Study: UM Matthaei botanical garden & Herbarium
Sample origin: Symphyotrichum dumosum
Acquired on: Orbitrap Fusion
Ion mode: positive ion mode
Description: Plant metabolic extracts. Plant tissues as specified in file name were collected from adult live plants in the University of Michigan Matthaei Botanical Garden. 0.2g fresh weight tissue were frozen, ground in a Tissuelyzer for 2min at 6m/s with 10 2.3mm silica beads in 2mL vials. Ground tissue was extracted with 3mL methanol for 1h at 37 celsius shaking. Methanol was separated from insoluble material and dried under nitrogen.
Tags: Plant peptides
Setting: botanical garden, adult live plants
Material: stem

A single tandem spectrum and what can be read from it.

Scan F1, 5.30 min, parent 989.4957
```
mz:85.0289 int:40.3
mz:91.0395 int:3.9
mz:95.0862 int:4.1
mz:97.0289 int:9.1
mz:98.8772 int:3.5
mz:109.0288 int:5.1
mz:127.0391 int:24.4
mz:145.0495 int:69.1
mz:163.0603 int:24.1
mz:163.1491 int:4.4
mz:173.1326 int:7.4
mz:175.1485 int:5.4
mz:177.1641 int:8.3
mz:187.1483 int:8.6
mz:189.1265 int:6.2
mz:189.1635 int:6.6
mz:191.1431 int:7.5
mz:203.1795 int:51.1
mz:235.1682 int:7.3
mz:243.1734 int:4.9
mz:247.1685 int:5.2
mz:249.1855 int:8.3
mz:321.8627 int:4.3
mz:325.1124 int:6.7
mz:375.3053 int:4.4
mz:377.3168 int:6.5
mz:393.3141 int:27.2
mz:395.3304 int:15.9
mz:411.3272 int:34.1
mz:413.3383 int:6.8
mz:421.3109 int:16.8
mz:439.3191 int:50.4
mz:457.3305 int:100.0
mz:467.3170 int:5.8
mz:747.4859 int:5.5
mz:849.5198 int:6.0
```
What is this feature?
[M+H]+ of C48H76O21; a weak lead is CC1(C)CCC2(C(=O)OC3OC(CO)C(O)C(O)C3O)CCC3(C)C(=CCC4C5(C)CC(O)C(OC6OC(COC7OC(CO)C(O)C(O)C7O)C(O)C(O)C6O)C(C)(C(=O)O)C5CCC43C)C2C1 or something close to it. Estimated probability 0.51.
Possible structures for C48H76O21 [M+H]+ (probability): CC1(C)CCC2(C(=O)OC3OC(CO)C(O)C(O)C3O)CCC3(C)C(=CCC4C5(C)CC(O)C(OC6OC(COC7OC(CO)C(O)C(O)C7O)C(O)C(O)C6O)C(C)(C(=O)O)C5CCC43C)C2C1: 4% | CC1(C)CCC2(C(=O)OC3OC(CO)C(O)C(O)C3O)CCC3(C)C(=CCC4C5(C)CC(O)C(OC6OC(CO)C(OC7OC(CO)C(O)C(O)C7O)C(O)C6O)C(C)(C(=O)O)C5CCC43C)C2C1: 4% | CC1(C)CCC2(C(=O)OC3OC(COC4OC(CO)C(O)C(O)C4O)C(O)C(O)C3O)CCC3(C)C(=CCC4C5(C)CC(O)C(OC6OC(CO)C(O)C(O)C6O)C(C)(C(=O)O)C5CCC43C)C2C1: 4% | not listed: 88%
Assigned peaks: m/z 467.3170 C30H43O4+ | m/z 457.3305 C29H45O4+ | m/z 439.3191 C29H43O3+ | m/z 421.3109 C29H41O2+ | m/z 411.3272 C28H43O2+ | m/z 395.3304 C28H43O+ | m/z 393.3141 C28H41O+ | m/z 375.3053 C28H39+ | m/z 325.1124 C12H21O10+ | m/z 249.1855 C16H25O2+ | m/z 247.1685 C16H23O2+ | m/z 243.1734 C17H23O+ | m/z 203.1795 C15H23+ | m/z 191.1431 C13H19O+ | m/z 189.1635 C14H21+ | m/z 187.1483 C14H19+ | m/z 177.1641 C13H21+ | m/z 175.1485 C13H19+ | m/z 173.1326 C13H17+ | m/z 163.1491 C12H19+ | m/z 163.0603 C6H11O5+ | m/z 145.0495 C6H9O4+ | m/z 127.0391 C6H7O3+ | m/z 109.0288 C6H5O2+ | m/z 97.0289 C5H5O2+ | m/z 95.0862 C7H11+ | m/z 85.0289 C4H5O2+
